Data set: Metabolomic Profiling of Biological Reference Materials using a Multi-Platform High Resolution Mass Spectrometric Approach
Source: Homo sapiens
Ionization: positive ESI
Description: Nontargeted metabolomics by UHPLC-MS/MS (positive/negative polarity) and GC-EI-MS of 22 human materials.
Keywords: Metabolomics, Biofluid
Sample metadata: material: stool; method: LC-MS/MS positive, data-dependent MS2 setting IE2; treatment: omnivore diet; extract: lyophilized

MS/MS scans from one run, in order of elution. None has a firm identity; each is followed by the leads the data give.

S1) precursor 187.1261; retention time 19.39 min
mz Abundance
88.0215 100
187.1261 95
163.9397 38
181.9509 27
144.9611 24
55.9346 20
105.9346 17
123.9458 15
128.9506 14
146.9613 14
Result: Ion formula probably C9H19N2S+. The call may need more than this one scan.

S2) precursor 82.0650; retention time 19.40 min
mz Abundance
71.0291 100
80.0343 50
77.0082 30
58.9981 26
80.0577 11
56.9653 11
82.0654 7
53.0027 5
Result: Composition C5H8N+; not identified further. This ion alone may not settle the call. Some main peaks are unassigned, so the spectrum may be mixed.

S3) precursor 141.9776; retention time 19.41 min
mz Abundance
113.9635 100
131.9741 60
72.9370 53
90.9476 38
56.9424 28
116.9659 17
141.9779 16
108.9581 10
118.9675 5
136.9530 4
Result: Reads as inorganic or metal-containing ion. (p = 0.80)

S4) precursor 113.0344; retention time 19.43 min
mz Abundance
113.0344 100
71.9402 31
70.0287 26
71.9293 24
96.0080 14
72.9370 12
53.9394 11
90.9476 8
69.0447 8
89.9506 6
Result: Ion C4H5N2O2+, likely [M+H]+ of C4H4N2O2; structure open.

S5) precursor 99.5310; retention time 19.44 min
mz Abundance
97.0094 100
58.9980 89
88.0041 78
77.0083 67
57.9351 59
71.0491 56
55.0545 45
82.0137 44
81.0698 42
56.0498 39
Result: Unassigned.

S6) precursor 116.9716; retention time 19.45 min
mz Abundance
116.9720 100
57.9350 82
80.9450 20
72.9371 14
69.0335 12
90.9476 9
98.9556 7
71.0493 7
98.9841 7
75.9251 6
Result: Reads as inorganic or metal-containing ion. (p = 0.80)

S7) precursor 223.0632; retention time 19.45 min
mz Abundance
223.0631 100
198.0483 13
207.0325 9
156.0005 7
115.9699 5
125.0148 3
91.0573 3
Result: Reads as siloxane background ion. A better scan would help confirm this. (p = 0.93)

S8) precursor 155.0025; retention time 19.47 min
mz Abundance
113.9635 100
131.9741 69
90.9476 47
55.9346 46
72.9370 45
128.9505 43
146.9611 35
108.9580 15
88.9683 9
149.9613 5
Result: Reads as inorganic or metal-containing ion. (p = 0.80)

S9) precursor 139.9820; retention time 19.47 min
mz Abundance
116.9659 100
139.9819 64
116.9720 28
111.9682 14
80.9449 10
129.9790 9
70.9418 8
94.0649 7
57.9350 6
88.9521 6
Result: Reads as inorganic or metal-containing ion. (p = 0.80)

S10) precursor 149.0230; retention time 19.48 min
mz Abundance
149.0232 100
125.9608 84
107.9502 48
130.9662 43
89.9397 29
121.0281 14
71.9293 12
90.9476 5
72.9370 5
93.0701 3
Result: Reads as inorganic or metal-containing ion. (p = 0.80)

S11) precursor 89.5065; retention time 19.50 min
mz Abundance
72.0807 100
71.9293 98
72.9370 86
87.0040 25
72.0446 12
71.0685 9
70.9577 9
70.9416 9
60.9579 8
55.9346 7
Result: No annotation.

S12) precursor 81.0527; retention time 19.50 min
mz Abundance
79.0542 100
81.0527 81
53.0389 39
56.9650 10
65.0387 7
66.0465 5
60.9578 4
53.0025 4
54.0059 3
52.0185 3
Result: Unassigned.

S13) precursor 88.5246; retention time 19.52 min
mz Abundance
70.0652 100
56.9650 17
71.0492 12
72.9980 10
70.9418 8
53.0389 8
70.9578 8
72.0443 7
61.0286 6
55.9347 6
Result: Unknown.

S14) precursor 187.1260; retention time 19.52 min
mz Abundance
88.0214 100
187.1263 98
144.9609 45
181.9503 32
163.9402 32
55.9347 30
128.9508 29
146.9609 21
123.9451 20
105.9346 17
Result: Ion formula probably C9H19N2S+. The call may need more than this one scan.

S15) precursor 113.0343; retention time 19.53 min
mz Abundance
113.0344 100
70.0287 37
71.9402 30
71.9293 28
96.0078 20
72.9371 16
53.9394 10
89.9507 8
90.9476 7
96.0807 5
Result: Ion C4H5N2O2+, likely [M+H]+ of C4H4N2O2; structure open.
